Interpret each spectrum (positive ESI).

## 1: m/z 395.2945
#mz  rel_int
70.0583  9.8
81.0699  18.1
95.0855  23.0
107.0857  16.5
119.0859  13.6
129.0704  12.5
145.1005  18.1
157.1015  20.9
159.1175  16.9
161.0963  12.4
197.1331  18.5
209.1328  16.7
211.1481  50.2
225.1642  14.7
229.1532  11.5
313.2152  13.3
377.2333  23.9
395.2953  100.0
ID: Tentative composition C27H39O2+. RT 250 s.
Possible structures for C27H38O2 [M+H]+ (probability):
C#CCCC(C)C1CCC2C3=CC=C4CC(OC(C)=O)CCC4(C)C3CCC21C 0.13
CCC1=C(c2ccoc2)C2(C)CCC3C(C(CC)C=C4CC(O)CCC43C)C2C1 0.06
C=C(C=CC(C)C(C)=O)C1CCC2C3=CC=C4CC(O)CCC4(C)C3CCC12C 0.04
C=C1C(=CC=C2CCCC3(C)C2CCC3C(C)C=CC=C2CC2)CC(O)CC1O 0.04
CC(=CCCC(C)C=O)C1CCC2C3C=CC4=CC(=O)CCC4(C)C3CCC12C 0.03
not listed 0.70

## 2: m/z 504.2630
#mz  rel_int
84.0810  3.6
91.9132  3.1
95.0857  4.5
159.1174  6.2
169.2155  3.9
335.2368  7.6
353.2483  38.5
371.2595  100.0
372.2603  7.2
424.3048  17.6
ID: Assigned ions: 424.3048 C24H42NO5+, 159.1174 C12H15+, 95.0857 C7H11+. Ion C24H42NO8S+, likely [M+NH4]+ of C24H38O8S; structure open. RT 250 s.

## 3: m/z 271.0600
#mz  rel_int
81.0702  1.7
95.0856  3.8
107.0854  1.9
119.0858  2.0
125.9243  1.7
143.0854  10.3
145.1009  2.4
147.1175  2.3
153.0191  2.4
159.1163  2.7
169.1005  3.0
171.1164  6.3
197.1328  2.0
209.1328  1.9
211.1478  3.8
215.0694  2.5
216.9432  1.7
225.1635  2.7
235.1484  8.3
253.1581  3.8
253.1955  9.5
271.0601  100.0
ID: Composition C15H11O5+; not identified further. This scan alone may not settle the call. RT 251 s.

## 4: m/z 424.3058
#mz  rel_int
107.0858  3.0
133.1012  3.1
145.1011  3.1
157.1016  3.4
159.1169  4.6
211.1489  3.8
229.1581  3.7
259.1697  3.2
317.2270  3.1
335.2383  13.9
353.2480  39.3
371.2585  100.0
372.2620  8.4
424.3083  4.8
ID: Likely 3-Dehydrocholic acid, CC(CCC(=O)O)C1CCC2C3C(O)CC4CC(=O)CCC4(C)C3CC(O)C12C or a close isomer (C24H38O5, [M+NH4]+). Likely class: Steroids and steroid derivatives. RT 252 s.
Possible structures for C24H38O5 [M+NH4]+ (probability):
3-Dehydrocholic acid, CC(CCC(=O)O)C1CCC2C3C(O)CC4CC(=O)CCC4(C)C3CC(O)C12C 0.39
not listed 0.61

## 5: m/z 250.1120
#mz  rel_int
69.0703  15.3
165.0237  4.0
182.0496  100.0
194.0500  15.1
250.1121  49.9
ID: [M+H]+ of C11H15N5S; best candidate, uncertain: N-(3-methylbut-2-enyl)-2-methylsulfanyl-7H-purin-6-amine, CSc1nc(NCC=C(C)C)c2[nH]cnc2n1. RT 252 s.
Possible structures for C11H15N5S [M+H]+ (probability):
N-(3-methylbut-2-enyl)-2-methylsulfanyl-7H-purin-6-amine, CSc1nc(NCC=C(C)C)c2[nH]cnc2n1 0.61
not listed 0.39

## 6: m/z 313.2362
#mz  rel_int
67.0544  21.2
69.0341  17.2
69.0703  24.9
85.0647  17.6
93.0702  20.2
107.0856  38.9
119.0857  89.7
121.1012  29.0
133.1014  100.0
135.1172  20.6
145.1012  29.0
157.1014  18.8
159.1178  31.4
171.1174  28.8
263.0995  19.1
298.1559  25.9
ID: Composition C18H33O4+; not identified further. This scan alone may not settle the call. RT 253 s.

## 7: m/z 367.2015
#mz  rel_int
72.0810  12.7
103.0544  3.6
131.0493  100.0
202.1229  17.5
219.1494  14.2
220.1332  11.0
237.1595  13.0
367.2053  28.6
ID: Ion C22H27N2O3+, likely [M+H]+ of C22H26N2O3; structure open. RT 253 s.
Possible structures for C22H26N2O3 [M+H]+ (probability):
O=C(C=Cc1ccccc1)NCCCCNC(=O)CCc1ccc(O)cc1 (in silico) 0.13
O=C(C=Cc1ccccc1)NCCCCNC(=O)C(O)Cc1ccccc1 (in silico) 0.05
not listed 0.82

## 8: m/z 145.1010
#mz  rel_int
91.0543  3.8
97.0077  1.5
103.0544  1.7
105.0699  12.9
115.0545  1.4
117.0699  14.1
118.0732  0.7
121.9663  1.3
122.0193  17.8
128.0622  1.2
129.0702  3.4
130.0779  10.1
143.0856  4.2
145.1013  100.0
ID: Main product ions: 117.0699 C9H9+, 105.0699 C8H9+. Composition C11H13+; not identified further. RT 255 s.
Possible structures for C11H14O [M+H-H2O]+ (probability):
4-methyl-1,2,3,4-tetrahydronaphthalen-1-ol, CC1CCC(O)c2ccccc21 0.04
1-methyl-3,4-dihydro-2H-naphthalen-1-ol, CC1(O)CCCc2ccccc21 0.04
2,2-dimethyl-1,3-dihydroinden-1-ol, CC1(C)Cc2ccccc2C1O 0.03
not listed 0.89

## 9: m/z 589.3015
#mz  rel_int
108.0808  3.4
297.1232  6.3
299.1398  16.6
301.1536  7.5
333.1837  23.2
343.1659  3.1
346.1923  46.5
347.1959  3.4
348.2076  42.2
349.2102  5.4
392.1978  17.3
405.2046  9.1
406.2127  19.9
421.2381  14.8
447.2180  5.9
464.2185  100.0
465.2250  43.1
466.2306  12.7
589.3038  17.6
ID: Fragment formulas: 464.2185 C26H30N3O5+, 346.1923 C22H24N3O+. Ion C33H41N4O6+, likely [M+H]+ of C33H40N4O6; structure open. Likely class: Tetrapyrroles and derivatives. RT 259 s.
Possible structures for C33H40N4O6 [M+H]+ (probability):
CC=C1C(=CC2=NC(=Cc3[nH]c(CC4NC(=O)C(CC)=C4C)c(C)c3CCC(=O)O)C(CCC(=O)O)=C2C)NC(=O)C1C (in silico) 0.10
not listed 0.90

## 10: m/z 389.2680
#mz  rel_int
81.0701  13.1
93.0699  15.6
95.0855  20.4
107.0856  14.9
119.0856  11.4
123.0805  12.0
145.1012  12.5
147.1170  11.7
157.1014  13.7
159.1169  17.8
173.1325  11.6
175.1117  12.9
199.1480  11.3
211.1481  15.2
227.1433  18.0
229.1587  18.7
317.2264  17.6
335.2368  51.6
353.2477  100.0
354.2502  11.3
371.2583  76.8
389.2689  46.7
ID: Likely CC(CCC(=O)O)C1CCC2C3C(O)C(O)C4CC(O)CCC4(C)C3CC(O)C12C or a close isomer (C24H40O6, [M+H-2H2O]+). Likely class: Steroids and steroid derivatives. RT 260 s.
Possible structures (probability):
3beta,7alpha,12alpha-Trihydroxychol-5-en-24-oic Acid, CC(CCC(=O)O)C1CCC2C3C(O)C=C4CC(O)CCC4(C)C3CC(O)C12C as [M+H-H2O]+ 0.11
CC(CCC(=O)O)C1CCC2C3C(O)C(O)C4CC(O)CCC4(C)C3CC(O)C12C as [M+H-2H2O]+ 0.05
CC(CCC(=O)O)C1CCC2C3C(=O)C(O)C4CC(O)CCC4(C)C3CCC12C as [M+H-H2O]+ 0.04
not listed 0.80

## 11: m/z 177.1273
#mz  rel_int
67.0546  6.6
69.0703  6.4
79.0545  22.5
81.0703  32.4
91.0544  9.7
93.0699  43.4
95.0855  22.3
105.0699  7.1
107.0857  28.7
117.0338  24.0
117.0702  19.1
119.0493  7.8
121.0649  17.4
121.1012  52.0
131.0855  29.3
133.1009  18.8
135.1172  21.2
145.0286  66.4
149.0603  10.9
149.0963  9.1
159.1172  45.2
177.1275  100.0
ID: Composition C12H17O+; not identified further. RT 261 s.

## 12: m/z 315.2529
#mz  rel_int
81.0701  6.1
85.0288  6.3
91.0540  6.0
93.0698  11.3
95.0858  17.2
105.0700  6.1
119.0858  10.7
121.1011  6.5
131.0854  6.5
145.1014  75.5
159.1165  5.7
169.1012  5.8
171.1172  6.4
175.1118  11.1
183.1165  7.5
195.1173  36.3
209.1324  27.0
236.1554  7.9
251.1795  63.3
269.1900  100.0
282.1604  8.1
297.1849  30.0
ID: Composition C18H35O4+; not identified further. Another ion of the same compound would help confirm this. RT 262 s.

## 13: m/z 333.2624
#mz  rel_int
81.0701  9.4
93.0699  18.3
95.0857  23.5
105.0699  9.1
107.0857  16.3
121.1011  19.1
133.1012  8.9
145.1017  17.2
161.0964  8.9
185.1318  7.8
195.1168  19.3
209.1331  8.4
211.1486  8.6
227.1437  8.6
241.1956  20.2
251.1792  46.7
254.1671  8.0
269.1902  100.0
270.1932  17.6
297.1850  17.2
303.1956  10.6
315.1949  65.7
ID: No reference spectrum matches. Formula: undetermined. By mass alone: 145.1017 C11H13+, 121.1011 C9H13+, 107.0857 C8H11+, 95.0857 C7H11+, 93.0699 C7H9+. RT 262 s.

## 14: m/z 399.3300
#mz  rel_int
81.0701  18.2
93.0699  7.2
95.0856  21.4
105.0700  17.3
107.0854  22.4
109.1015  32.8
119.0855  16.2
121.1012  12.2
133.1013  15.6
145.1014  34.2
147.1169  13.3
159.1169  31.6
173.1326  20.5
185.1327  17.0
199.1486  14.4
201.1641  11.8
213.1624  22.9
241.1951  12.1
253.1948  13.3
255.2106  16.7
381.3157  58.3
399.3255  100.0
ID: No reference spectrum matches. Formula: undetermined. By mass alone: 159.1169 C12H15+, 145.1014 C11H13+, 109.1015 C8H13+, 107.0854 C8H11+, 95.0856 C7H11+. RT 263 s.

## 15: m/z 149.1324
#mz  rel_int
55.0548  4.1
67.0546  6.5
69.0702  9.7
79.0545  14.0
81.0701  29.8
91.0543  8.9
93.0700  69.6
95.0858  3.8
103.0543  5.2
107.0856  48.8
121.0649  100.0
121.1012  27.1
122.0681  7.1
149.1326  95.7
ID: Main product ions: 121.1012 C9H13+, 107.0856 C8H11+, 93.0700 C7H9+, 81.0701 C6H9+, 79.0545 C6H7+, 69.0702 C5H9+. Composition C11H17+; not identified further. RT 265 s.

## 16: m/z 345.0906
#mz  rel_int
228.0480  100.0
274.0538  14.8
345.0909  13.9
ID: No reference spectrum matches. Tentative formulas, best first: C17H17N2O4S+ 0.87. Top candidate: [M+H]+ of C17H16N2O4S. RT 265 s.

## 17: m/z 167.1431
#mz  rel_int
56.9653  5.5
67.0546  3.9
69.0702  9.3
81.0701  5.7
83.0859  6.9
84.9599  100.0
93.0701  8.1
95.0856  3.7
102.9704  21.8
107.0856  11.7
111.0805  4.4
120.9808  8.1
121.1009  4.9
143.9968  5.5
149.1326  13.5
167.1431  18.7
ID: Composition C11H19O+; not identified further. Some main peaks are unassigned, so the spectrum may be mixed. RT 267 s.

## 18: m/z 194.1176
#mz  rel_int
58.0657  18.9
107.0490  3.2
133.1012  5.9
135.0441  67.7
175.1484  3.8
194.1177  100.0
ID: [M]+ of C11H16NO2; best candidate, uncertain: (4-carboxyphenyl)methyl-trimethylazanium, C[N+](C)(C)Cc1ccc(C(=O)O)cc1. RT 268 s.
Possible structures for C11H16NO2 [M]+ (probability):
(4-carboxyphenyl)methyl-trimethylazanium, C[N+](C)(C)Cc1ccc(C(=O)O)cc1 0.56
(3-carboxyphenyl)methyl-trimethylazanium, C[N+](C)(C)Cc1cccc(C(=O)O)c1 0.06
not listed 0.38

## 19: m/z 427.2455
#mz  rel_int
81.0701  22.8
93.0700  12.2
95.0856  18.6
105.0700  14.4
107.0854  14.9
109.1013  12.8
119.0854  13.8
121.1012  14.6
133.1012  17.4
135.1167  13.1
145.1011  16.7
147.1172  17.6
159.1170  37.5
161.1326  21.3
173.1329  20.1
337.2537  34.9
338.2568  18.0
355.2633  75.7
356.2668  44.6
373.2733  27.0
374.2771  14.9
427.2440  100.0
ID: Tentative composition C24H36NaO5+. This scan alone may not settle the call. RT 270 s.

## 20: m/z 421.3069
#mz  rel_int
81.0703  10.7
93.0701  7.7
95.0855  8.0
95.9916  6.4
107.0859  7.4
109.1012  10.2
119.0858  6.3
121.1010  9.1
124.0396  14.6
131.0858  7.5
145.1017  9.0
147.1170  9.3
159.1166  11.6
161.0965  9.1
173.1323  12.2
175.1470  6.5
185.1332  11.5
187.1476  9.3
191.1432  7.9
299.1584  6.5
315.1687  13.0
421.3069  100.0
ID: Tentative composition C27H42NaO2+. Another ion of the same compound would help confirm this. RT 273 s.

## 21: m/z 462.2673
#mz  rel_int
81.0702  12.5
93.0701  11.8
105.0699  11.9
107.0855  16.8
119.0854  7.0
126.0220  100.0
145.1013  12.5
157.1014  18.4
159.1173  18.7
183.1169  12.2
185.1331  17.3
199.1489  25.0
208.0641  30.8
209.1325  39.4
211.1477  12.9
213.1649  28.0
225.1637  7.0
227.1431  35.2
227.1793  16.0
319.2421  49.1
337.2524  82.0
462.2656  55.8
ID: Peaks explained: 337.2524 C24H33O+, 319.2421 C24H31+, 209.1325 C16H17+, 126.0220 C2H8NO3S+. Tentative composition C26H40NO4S+. RT 273 s.

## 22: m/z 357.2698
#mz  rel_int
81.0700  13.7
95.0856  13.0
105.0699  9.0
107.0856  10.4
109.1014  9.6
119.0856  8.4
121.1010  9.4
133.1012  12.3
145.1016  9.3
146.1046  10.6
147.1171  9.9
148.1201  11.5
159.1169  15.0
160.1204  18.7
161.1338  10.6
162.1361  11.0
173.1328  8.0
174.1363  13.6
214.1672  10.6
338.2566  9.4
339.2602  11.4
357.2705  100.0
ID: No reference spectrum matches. Formula: undetermined. Neutral losses: H2O to 339.2602. By mass alone: 147.1171 C11H15+, 133.1012 C10H13+, 107.0856 C8H11+, 95.0856 C7H11+, 81.0700 C6H9+. RT 274 s.

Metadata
Organism or sample type: Mus musculus
MS platform: Q Exactive
Study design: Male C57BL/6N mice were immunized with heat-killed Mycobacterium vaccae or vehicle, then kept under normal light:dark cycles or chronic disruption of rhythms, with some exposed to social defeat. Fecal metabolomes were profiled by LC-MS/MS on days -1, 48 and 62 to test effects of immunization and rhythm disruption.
Sample: social defeat: SD; setting: chronic disruption of rhythms; material: feces; treatment: vehicle (borate-buffered saline); latitude and longitude as deposited: 40.10 N, 107.25 W; time: day -1; method: C18 reverse phase, positive mode, Q Exactive; strain: C57BL/6N
Data set: ONR Primary - Stool
Accession: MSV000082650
